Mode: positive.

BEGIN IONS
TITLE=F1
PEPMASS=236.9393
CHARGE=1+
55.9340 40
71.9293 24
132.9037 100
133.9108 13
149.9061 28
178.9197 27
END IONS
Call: Likely inorganic or metal-containing ion. Estimated probability 0.80. Elutes at 2.1 min.

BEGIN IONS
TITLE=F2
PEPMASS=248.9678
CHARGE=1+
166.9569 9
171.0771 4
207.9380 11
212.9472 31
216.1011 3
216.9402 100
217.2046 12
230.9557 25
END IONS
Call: Likely inorganic or metal-containing ion. Estimated probability 0.80. Elutes at 2.1 min.

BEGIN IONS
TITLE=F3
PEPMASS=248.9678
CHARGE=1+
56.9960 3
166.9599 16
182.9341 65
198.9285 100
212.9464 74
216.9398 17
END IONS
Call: Likely inorganic or metal-containing ion. Estimated probability 0.80. Elutes at 2.1 min.

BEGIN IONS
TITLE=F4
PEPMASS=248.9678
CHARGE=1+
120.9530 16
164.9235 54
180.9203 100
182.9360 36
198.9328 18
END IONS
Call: Likely inorganic or metal-containing ion. Estimated probability 0.80. Elutes at 2.1 min.

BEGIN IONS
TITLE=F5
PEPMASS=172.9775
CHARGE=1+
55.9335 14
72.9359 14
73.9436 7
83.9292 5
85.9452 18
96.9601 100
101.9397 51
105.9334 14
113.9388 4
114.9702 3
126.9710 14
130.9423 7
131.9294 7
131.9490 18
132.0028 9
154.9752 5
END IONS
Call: Likely inorganic or metal-containing ion. Estimated probability 0.80. Elutes at 2.1 min.

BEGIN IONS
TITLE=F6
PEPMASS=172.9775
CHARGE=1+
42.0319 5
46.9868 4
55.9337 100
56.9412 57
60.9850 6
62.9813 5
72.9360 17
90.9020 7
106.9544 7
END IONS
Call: Likely inorganic or metal-containing ion. Estimated probability 0.80. Elutes at 2.1 min.

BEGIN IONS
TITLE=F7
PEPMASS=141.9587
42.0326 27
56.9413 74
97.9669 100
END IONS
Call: Likely inorganic or metal-containing ion. This scan alone may not settle the call. Estimated probability 0.71. Elutes at 2.1 min.

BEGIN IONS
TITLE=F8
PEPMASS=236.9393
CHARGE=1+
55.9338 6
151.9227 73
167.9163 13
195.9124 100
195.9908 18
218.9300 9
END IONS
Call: Likely inorganic or metal-containing ion. Estimated probability 0.80. Elutes at 2.1 min.

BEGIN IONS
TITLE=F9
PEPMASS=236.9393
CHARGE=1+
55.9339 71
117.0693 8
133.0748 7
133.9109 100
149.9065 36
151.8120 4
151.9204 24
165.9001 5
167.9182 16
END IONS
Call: Likely inorganic or metal-containing ion. Estimated probability 0.80. Elutes at 2.1 min.

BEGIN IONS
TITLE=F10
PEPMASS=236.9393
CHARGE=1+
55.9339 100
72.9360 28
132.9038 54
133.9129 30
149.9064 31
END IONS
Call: Likely inorganic or metal-containing ion. Estimated probability 0.80. Elutes at 2.1 min.

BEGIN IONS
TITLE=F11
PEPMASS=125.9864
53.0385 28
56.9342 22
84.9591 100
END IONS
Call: Likely inorganic or metal-containing ion. This scan alone may not settle the call. Estimated probability 0.58. Elutes at 2.1 min.

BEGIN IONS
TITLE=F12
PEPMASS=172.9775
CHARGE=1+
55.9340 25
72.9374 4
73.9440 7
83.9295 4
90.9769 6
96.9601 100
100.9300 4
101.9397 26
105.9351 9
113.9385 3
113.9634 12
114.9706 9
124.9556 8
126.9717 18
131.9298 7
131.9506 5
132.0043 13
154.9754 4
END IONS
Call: Likely inorganic or metal-containing ion. Estimated probability 0.80. Elutes at 2.1 min.

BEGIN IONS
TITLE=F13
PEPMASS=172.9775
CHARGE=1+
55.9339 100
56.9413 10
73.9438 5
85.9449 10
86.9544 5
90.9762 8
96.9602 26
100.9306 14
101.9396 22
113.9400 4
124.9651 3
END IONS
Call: Likely inorganic or metal-containing ion. Estimated probability 0.80. Elutes at 2.1 min.

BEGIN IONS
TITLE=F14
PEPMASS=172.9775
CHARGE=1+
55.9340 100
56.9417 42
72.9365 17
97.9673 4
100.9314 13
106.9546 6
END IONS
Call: Likely inorganic or metal-containing ion. Estimated probability 0.80. Elutes at 2.1 min.

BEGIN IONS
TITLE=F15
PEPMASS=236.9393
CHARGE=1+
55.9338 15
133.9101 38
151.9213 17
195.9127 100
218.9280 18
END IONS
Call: Likely inorganic or metal-containing ion. Estimated probability 0.80. Elutes at 2.1 min.

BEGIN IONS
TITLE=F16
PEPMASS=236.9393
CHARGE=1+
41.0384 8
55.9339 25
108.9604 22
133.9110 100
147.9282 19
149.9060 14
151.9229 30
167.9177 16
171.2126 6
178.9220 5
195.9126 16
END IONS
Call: Likely inorganic or metal-containing ion. Estimated probability 0.80. Elutes at 2.1 min.

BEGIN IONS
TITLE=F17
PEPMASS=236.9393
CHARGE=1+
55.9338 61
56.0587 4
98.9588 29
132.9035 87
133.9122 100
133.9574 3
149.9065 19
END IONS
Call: Likely inorganic or metal-containing ion. Estimated probability 0.80. Elutes at 2.1 min.

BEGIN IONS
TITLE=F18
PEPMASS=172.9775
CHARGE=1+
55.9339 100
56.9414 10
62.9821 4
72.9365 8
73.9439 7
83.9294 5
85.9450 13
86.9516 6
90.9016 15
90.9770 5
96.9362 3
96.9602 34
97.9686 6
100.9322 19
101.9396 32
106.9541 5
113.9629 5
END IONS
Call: Likely inorganic or metal-containing ion. Estimated probability 0.80. Elutes at 2.1 min.

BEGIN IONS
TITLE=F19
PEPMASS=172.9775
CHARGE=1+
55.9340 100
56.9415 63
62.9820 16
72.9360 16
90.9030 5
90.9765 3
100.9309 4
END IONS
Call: Likely inorganic or metal-containing ion. Estimated probability 0.80. Elutes at 2.1 min.

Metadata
Mass spectrometer: 6545 Q-TOF LC/MS
Sample: run type: blank
Dataset: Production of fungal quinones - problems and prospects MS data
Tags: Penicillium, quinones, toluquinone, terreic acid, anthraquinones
